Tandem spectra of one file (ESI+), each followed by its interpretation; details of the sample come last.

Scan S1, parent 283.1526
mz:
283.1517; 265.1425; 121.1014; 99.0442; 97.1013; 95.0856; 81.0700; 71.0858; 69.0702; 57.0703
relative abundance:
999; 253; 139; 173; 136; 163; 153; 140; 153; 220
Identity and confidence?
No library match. No confident formula. Neutral losses: H2O to 265.1425. By mass alone: 121.1014 C9H13+, 99.0442 C5H7O2+, 97.1013 C7H13+, 95.0856 C7H11+, 81.0700 C6H9+, 71.0858 C5H11+, 69.0702 C5H9+, 57.0703 C4H9+. RT = 137 s

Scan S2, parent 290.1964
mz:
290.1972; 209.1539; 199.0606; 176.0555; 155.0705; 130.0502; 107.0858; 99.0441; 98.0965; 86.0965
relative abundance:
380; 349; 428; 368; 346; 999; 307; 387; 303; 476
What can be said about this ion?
Tentative composition C14H28NO5+. (p = 0.63). RT = 139 s.
Fragment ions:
86.0965 C5H12N+
98.0965 C6H12N+ (C8H16O5 lost)
99.0441 C5H7O2+ (C9H21NO3 lost)
107.0858 C8H11+ (C6H17NO5 lost)
130.0502 C5H8NO3+ (C9H20O2 lost)
155.0705 C8H11O3+ (C6H17NO2 lost)
176.0555 C6H10NO5+ (C8H18 lost)
209.1539 C13H21O2+ (CH7NO3 lost)
290.1972 precursor

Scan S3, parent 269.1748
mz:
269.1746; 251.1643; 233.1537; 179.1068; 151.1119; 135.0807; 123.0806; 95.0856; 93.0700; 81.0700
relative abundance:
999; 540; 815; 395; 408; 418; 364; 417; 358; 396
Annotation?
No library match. No confident formula. Neutral losses: H2O to 251.1643, 2 H2O to 233.1537. By mass alone: 151.1119 C10H15O+, 135.0807 C9H11O+, 123.0806 C8H11O+, 95.0856 C7H11+, 93.0700 C7H9+, 81.0700 C6H9+. RT = 139 s

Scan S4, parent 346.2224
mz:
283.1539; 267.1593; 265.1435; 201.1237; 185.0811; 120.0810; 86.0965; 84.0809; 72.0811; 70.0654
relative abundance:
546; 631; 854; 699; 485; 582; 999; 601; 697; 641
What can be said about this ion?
Tentative composition C17H32NO6+. This scan alone may not settle the call. (p = 0.70). RT = 139 s.
Fragment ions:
185.0811 C9H13O4+ (C8H19NO2 lost)
265.1435 C15H21O4+ (C2H11NO2 lost)
267.1593 C15H23O4+ (C2H9NO2 lost)
283.1539 C15H23O5+ (C2H9NO lost)

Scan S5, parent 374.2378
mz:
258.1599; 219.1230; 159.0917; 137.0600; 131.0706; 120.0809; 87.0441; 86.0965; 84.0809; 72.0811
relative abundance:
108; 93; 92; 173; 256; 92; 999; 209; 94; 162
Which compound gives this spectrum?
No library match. No confident formula. By mass alone: 159.0917 C10H11N2+, 137.0600 C8H9O2+, 131.0706 C6H11O3+, 120.0809 C8H10N+, 87.0441 C4H7O2+, 86.0965 C5H12N+, 84.0809 C5H10N+, 72.0811 C4H10N+. Often a marker: 86.0965 (leucine or isoleucine immonium); isomers are possible. RT = 140 s

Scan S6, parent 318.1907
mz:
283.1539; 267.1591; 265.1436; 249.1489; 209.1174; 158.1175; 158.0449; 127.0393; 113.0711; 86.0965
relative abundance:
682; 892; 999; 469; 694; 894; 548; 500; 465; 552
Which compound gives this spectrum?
Tentative composition C15H28NO6+. This scan alone may not settle the call. (p = 0.60). RT = 140 s.
Fragment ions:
86.0965 C5H12N+
127.0393 C6H7O3+ (C9H21NO3 lost)
158.0449 C6H8NO4+ (C9H20O2 lost)
158.1175 C8H16NO2+ (C7H12O4 lost)
209.1174 C12H17O3+ (C3H11NO3 lost)
265.1436 C15H21O4+ (2 H2O + NH3 lost)
283.1539 C15H23O5+ (H2O + NH3 lost)

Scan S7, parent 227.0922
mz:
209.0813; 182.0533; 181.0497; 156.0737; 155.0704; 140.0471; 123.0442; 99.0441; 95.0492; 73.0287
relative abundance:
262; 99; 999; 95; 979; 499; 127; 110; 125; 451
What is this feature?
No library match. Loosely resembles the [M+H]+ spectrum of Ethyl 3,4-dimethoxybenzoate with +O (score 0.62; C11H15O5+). Ranked ion formulas (unconfirmed): C11H15O5+ (score 0.86, explains 89%). If right, neutral C11H14O5, [M+H]+. If C11H15O5+: peaks explained: 209.0813 C11H13O4+, 181.0497 C9H9O4+, 155.0704 C8H11O3+, 123.0442 C7H7O2+, 99.0441 C5H7O2+, 95.0492 C6H7O+, 73.0287 C3H5O2+. Neutral losses: H2O to 209.0813, C2H6O to 181.0497, C5H8O4 to 95.0492. RT = 140 s

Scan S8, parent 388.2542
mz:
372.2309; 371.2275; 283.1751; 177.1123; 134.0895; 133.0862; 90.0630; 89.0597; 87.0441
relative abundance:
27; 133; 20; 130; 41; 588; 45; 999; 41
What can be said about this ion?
[M+NH4]+ of C16H34O9, probably Octaethylene glycol, OCCOCCOCCOCCOCCOCCOCCOCCO. Class: Organooxygen compounds. (p = 0.74). RT = 141 s.
Fragment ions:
87.0441 C4H7O2+
89.0597 C4H9O2+ from *CCOCCO
133.0862 C6H13O3+ from *CCOCCOCCO
177.1123 C8H17O4+ from *CCOCCOCCOCCO
371.2275 C16H35O9+ (NH3 lost)
Ranked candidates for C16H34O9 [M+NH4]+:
0.74 Octaethylene glycol, OCCOCCOCCOCCOCCOCCOCCOCCO
0.26 something else

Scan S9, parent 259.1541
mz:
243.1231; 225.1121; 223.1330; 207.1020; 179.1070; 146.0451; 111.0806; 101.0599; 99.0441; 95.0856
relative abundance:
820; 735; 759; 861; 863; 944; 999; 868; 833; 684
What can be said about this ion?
Tentative composition C13H23O5+. (p = 0.78). RT = 142 s.
Fragment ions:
95.0856 C7H11+ (C6H12O5 lost)
99.0441 C5H7O2+ (C8H16O3 lost)
101.0599 C5H9O2+ (C8H14O3 lost)
111.0806 C7H11O+ (C6H12O4 lost)
179.1070 C11H15O2+ (C2H8O3 lost)
207.1020 C12H15O3+ (CH8O2 lost)
223.1330 C13H19O3+ (2 H2O lost)
225.1121 C12H17O4+ (CH6O lost)
243.1231 C12H19O5+ (CH4 lost)
Ranked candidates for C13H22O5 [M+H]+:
0.10 7,9-dihydroxy-3-methyl-8-oxo-dodecan-4-olide, CCCC(O)C(=O)C(O)CCC1OC(=O)CC1C
0.03 CCCCC1(OO)CCC(C=CC(=O)OCC)O1
0.87 something else

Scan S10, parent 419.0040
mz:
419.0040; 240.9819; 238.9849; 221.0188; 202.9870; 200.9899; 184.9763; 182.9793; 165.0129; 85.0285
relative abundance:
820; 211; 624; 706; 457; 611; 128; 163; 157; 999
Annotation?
Likely Sucralose, OCC1OC(OC2(CCl)OC(CCl)C(O)C2O)C(O)C(O)C1Cl or a close isomer (C12H19Cl3O8, [M+Na]+). Class: Organooxygen compounds. (p = 0.84). RT = 143 s.
Fragment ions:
85.0285 C4H5O2+
221.0188 C6H11ClNaO5+ (C6H8Cl2O3 lost)
238.9849 C6H10Cl2NaO4+ (C6H9ClO4 lost)
240.9819 C11H7Cl2O2+ (CH12ClNaO6 lost)
419.0040 precursor
Ranked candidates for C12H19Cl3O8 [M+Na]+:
0.84 Sucralose, OCC1OC(OC2(CCl)OC(CCl)C(O)C2O)C(O)C(O)C1Cl
0.16 something else

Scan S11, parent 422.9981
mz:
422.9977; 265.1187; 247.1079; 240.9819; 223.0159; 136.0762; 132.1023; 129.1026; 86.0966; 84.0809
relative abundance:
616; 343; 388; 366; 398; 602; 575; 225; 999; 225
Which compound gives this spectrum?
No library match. No confident formula. By mass alone: 136.0762 C8H10NO+, 132.1023 C6H14NO2+, 129.1026 C6H13N2O+, 86.0966 C5H12N+, 84.0809 C5H10N+. Often a marker: 136.0762 (tyrosine immonium), 86.0966 (leucine or isoleucine immonium), 84.0809 (lysine or pipecolate immonium); isomers are possible. RT = 144 s

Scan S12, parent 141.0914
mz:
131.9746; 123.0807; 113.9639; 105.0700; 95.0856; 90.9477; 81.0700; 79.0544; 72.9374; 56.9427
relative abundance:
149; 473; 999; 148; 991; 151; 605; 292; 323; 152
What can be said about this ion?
Ion formula C8H13O2+; adduct and structure open. (p = 1.00). RT = 144 s.
Fragment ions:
79.0544 C6H7+ (C2H6O2 lost)
81.0700 C6H9+ (C2H4O2 lost)
95.0856 C7H11+ (CH2O2 lost)
105.0700 C8H9+ (2 H2O lost)
123.0807 C8H11O+ (H2O lost)

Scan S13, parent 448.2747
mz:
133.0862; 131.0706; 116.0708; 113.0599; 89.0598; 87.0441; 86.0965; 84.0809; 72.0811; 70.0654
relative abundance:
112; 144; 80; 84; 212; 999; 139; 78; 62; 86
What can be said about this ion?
Tentative composition C18H42NO11+. (p = 0.66). RT = 144 s.
Fragment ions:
87.0441 C4H7O2+
89.0598 C4H9O2+
113.0599 C6H9O2+
131.0706 C6H11O3+
133.0862 C6H13O3+

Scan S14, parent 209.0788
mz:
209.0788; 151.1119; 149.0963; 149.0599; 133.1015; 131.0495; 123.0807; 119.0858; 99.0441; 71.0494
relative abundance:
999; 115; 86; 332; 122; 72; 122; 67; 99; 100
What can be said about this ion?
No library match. No confident formula. By mass alone: 123.0807 C8H11O+, 99.0441 C5H7O2+, 71.0494 C4H7O+. RT = 145 s

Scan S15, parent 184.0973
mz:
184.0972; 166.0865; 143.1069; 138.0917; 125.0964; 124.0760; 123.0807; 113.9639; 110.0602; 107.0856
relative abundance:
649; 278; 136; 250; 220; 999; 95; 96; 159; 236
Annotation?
Likely formula C9H13NO3 ([M+H]+, ion C9H14NO3+). (p = 0.84). RT = 145 s.
Fragment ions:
107.0856 C8H11+ (CH3NO3 lost)
110.0602 C6H8NO+ (C3H6O2 lost)
123.0807 C8H11O+ (CH3NO2 lost)
124.0760 C7H10NO+ (C2H4O2 lost)
125.0964 C8H13O+ (CHNO2 lost)
138.0917 C8H12NO+ (CH2O2 lost)
166.0865 C9H12NO2+ (H2O lost)
184.0972 precursor
Ranked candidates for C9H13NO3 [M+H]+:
0.07 CC1(C)OC(=O)C2C(=O)NCCC21
0.04 O=C(O)CC12CCCN1C(=O)CC2 (in silico)
0.89 something else

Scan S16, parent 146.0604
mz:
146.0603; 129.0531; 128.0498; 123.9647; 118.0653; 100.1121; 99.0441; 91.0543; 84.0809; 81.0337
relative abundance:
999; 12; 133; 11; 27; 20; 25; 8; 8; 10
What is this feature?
Tentative composition C9H8NO+. (p = 0.78). RT = 146 s.
Fragment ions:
81.0337 C5H5O+ (C4H3N lost)
91.0543 C7H7+ (C2HNO lost)
118.0653 C8H8N+ (CO lost)
128.0498 C9H6N+ (H2O lost)
146.0603 precursor

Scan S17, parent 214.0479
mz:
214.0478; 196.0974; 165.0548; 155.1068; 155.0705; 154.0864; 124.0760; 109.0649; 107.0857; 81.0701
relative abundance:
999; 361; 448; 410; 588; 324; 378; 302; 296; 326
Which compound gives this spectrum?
Ion formula C10H9NNaO3+; adduct and structure open. Another ion of the same compound would help confirm this. Some main peaks are unassigned, so the spectrum may be mixed. RT = 146 s

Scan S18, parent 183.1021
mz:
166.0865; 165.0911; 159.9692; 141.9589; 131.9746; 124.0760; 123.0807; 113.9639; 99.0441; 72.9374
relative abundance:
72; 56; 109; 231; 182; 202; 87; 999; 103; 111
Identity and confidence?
Reads as inorganic or metal-containing ion. (p = 0.80). RT = 148 s

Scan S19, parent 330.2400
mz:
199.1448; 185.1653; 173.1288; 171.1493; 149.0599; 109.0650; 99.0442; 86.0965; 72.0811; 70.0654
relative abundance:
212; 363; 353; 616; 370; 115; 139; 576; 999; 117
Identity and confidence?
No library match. No confident formula. By mass alone: 173.1288 C8H17N2O2+, 171.1493 C9H19N2O+, 109.0650 C7H9O+, 99.0442 C5H7O2+, 86.0965 C5H12N+, 72.0811 C4H10N+, 70.0654 C4H8N+. Often a marker: 86.0965 (leucine or isoleucine immonium); isomers are possible. RT = 148 s

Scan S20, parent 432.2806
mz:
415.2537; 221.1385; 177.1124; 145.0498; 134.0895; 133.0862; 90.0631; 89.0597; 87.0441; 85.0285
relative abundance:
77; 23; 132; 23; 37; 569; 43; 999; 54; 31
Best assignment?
[M+NH4]+ of C18H38O10, probably Nonaethylene glycol, OCCOCCOCCOCCOCCOCCOCCOCCOCCO. Class: Organooxygen compounds. (p = 0.87). RT = 149 s.
Fragment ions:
87.0441 C4H7O2+
89.0597 C4H9O2+ from *CCOCCO
133.0862 C6H13O3+ from *CCOCCOCCO
177.1124 C8H17O4+ from *CCOCCOCCOCCO
415.2537 C18H39O10+ (NH3 lost)
Ranked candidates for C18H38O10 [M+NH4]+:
0.87 Nonaethylene glycol, OCCOCCOCCOCCOCCOCCOCCOCCOCCO
0.13 something else

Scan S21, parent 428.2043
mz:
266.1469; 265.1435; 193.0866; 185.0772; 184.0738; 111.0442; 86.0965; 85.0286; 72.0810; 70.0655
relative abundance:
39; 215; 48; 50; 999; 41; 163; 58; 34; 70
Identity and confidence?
Tentatively the lipid LPC 9:1;O2 (C17H34NO9P, [M+H]+). (p = 0.60). RT = 149 s.
Fragment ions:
70.0655 C4H8N+
85.0286 C4H5O2+
86.0965 C5H12N+
111.0442 C6H7O2+
184.0738 C5H15NO4P+
193.0866 C11H13O3+
265.1435 C15H21O4+ (C2H14NO5P lost)

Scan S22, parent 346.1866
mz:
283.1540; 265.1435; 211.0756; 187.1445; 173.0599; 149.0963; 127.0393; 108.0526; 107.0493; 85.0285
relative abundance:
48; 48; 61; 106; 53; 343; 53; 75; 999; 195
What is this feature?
[M+NH4]+ of C16H24O7; a weak lead is Rhododendrin, CC(CCc1ccc(O)cc1)OC1OC(CO)C(O)C(O)C1O or something close to it. Class: Fatty Acyls. (p = 0.67). RT = 150 s.
Fragment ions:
85.0285 C4H5O2+
107.0493 C7H7O+
127.0393 C6H7O3+
149.0963 C10H13O+ (C6H15NO6 lost)
173.0599 C11H9O2+ (C5H19NO5 lost)
265.1435 C15H21O4+ (CH7NO3 lost)
283.1540 C15H23O5+ (CH5NO2 lost)
Ranked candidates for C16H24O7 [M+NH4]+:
0.67 Rhododendrin, CC(CCc1ccc(O)cc1)OC1OC(CO)C(O)C(O)C1O
0.06 CC(O)CCc1ccc(OC2OC(CO)C(O)C(O)C2O)cc1
0.27 something else

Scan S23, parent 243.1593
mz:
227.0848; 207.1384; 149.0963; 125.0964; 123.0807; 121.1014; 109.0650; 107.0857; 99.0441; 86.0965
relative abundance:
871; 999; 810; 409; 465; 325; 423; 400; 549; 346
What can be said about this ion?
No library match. No confident formula. Neutral losses: 2 H2O to 207.1384. By mass alone: 125.0964 C8H13O+, 123.0807 C8H11O+, 121.1014 C9H13+, 109.0650 C7H9O+, 107.0857 C8H11+, 99.0441 C5H7O2+, 86.0965 C5H12N+. Often a marker: 86.0965 (leucine or isoleucine immonium); isomers are possible. RT = 151 s

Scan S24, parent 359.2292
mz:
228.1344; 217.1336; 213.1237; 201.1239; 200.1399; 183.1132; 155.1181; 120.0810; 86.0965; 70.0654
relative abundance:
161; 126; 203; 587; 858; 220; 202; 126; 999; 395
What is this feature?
[M+H]+ of C16H30N4O5; a weak lead is Asn-Leu-Ile, CCC(C)C(NC(=O)C(CC(C)C)NC(=O)C(N)CC(N)=O)C(=O)O or something close to it. (p = 0.52). RT = 152 s.
Fragment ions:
70.0654 C4H8N+
86.0965 C5H12N+
120.0810 C8H10N+
155.1181 C8H15N2O+
183.1132 C9H15N2O2+ (C7H16N2O3 lost)
200.1399 C9H18N3O2+ (C7H13NO3 lost)
201.1239 C9H17N2O3+ (C7H14N2O2 lost)
213.1237 C10H17N2O3+ (C6H14N2O2 lost)
217.1336 C13H17N2O+ (C3H14N2O4 lost)
228.1344 C10H18N3O3+ (C6H13NO2 lost)

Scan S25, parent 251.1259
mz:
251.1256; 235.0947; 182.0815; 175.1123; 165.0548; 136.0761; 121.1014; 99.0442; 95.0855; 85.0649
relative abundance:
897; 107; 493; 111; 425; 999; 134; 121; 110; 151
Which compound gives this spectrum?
Ion formula C12H20NaO4+; adduct and structure open. Another ion of the same compound would help confirm this. RT = 153 s

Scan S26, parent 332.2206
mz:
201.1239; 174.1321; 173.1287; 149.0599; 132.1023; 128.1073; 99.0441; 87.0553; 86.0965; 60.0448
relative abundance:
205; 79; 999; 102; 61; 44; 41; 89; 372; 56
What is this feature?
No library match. No confident formula. By mass alone: 132.1023 C6H14NO2+, 87.0553 C3H7N2O+, 86.0965 C5H12N+, 60.0448 C2H6NO+. Often a marker: 86.0965 (leucine or isoleucine immonium); isomers are possible. RT = 153 s

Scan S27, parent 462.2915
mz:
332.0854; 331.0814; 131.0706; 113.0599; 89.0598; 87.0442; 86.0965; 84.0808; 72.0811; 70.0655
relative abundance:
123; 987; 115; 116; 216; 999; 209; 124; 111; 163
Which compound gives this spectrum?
Ion formula C19H44NO11+; adduct and structure open. Class: Glycerolipids. This scan alone may not settle the call. (p = 0.97). RT = 153 s.
Fragment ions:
87.0442 C4H7O2+
89.0598 C4H9O2+
113.0599 C6H9O2+
131.0706 C6H11O3+

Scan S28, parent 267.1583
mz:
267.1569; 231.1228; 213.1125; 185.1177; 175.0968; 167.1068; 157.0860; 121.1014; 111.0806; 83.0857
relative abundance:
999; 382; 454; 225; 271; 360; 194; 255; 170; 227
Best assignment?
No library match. No confident formula. Neutral losses: C6H10O4 to 121.1014. By mass alone: 157.0860 C8H13O3+, 121.1014 C9H13+, 111.0806 C7H11O+, 83.0857 C6H11+. RT = 154 s

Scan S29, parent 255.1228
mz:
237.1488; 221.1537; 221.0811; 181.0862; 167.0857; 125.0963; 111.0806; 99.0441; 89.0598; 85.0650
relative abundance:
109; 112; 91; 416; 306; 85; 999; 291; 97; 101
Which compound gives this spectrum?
Tentative composition C13H19O5+. The call may need more than this one scan. (p = 0.72). RT = 154 s.
Fragment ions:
85.0650 C5H9O+ (C8H10O4 lost)
89.0598 C4H9O2+ (C9H10O3 lost)
99.0441 C5H7O2+ (C8H12O3 lost)
111.0806 C7H11O+ (C6H8O4 lost)
125.0963 C8H13O+ (C5H6O4 lost)
181.0862 C10H13O3+ (C3H6O2 lost)
221.0811 C12H13O4+ (CH6O lost)

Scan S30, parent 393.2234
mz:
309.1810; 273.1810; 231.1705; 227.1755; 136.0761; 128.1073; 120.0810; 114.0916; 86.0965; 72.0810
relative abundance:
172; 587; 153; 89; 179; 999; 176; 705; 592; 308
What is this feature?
Likely formula C17H32N2O8 ([M+H]+, ion C17H33N2O8+). Class: Carboxylic acids and derivatives. (p = 0.85). RT = 154 s.
Fragment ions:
72.0810 C4H10N+
86.0965 C5H12N+
114.0916 C6H12NO+
120.0810 C8H10N+
128.1073 C7H14NO+
136.0761 C8H10NO+
227.1755 C12H23N2O2+ (C5H10O6 lost)
231.1705 C11H23N2O3+ (C6H10O5 lost)
273.1810 C13H25N2O4+ (C4H8O4 lost)
309.1810 C16H25N2O4+ (CH8O4 lost)

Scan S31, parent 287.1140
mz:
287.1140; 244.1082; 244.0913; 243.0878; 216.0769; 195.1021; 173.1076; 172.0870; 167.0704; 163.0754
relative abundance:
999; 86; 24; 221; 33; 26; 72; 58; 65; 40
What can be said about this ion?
[M+H]+ of C14H14N4O3; best candidate, uncertain: 10-(2-hydroxyethyl)-7,8-dimethylbenzo[g]pteridine-2,4-dione, Cc1cc2nc3c(=O)[nH]c(=O)nc-3n(CCO)c2cc1C. Class: Pteridines and derivatives. (p = 0.54). RT = 155 s.
Fragment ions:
163.0754 C10H11O2+ (C4H4N4O lost)
167.0704 C9H11O3+ (C5H4N4 lost)
172.0870 C10H10N3+ (C4H5NO3 lost)
173.1076 C11H13N2+ (C3H2N2O3 lost)
216.0769 C11H10N3O2+ (C3H5NO lost)
243.0878 C12H11N4O2+ (C2H4O lost)
244.1082 C13H14N3O2+ (HNCO lost)
287.1140 precursor
Ranked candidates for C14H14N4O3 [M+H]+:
0.54 10-(2-hydroxyethyl)-7,8-dimethylbenzo[g]pteridine-2,4-dione, Cc1cc2nc3c(=O)[nH]c(=O)nc-3n(CCO)c2cc1C
0.03 Cc1cc2nc3nc(O)n(CCO)c(=O)c3nc2cc1C (in silico)
0.43 something else

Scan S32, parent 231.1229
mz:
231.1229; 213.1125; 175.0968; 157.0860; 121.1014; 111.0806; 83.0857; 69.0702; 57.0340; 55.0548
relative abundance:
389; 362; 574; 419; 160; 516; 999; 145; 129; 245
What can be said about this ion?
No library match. No confident formula. Neutral losses: H2O to 213.1125, C6H10O5 to 69.0702. By mass alone: 157.0860 C8H13O3+, 121.1014 C9H13+, 111.0806 C7H11O+, 83.0857 C6H11+, 69.0702 C5H9+, 57.0340 C3H5O+, 55.0548 C4H7+. RT = 155 s

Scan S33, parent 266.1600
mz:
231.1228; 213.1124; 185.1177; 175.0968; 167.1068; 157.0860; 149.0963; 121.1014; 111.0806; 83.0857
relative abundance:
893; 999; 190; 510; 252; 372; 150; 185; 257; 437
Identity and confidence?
Tentatively the lipid MG 8:1;O2 (C11H20O6, [M+NH4]+). (p = 0.79). RT = 156 s.
Fragment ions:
83.0857 C6H11+ (C5H13NO6 lost)
111.0806 C7H11O+ (C4H13NO5 lost)
121.1014 C9H13+ (C2H11NO6 lost)
149.0963 C10H13O+ (CH11NO5 lost)
157.0860 C8H13O3+ (C3H11NO3 lost)
167.1068 C10H15O2+ (CH9NO4 lost)
175.0968 C8H15O4+ (C3H9NO2 lost)
185.1177 C10H17O3+ (CH7NO3 lost)
213.1124 C11H17O4+ (2 H2O + NH3 lost)
231.1228 C11H19O5+ (H2O + NH3 lost)

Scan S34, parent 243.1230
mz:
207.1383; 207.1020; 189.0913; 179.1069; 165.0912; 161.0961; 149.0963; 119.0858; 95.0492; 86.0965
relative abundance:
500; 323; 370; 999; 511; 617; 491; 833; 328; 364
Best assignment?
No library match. No confident formula. Neutral losses: 2 H2O to 207.1020, 3 H2O to 189.0913, CH2O2 + H2O to 179.1069. By mass alone: 165.0912 C10H13O2+, 149.0963 C10H13O+, 119.0858 C9H11+, 95.0492 C6H7O+, 86.0965 C5H12N+. Often a marker: 86.0965 (leucine or isoleucine immonium); isomers are possible. RT = 159 s

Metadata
Organism: Homo sapiens
Instrument: Q Exactive
Study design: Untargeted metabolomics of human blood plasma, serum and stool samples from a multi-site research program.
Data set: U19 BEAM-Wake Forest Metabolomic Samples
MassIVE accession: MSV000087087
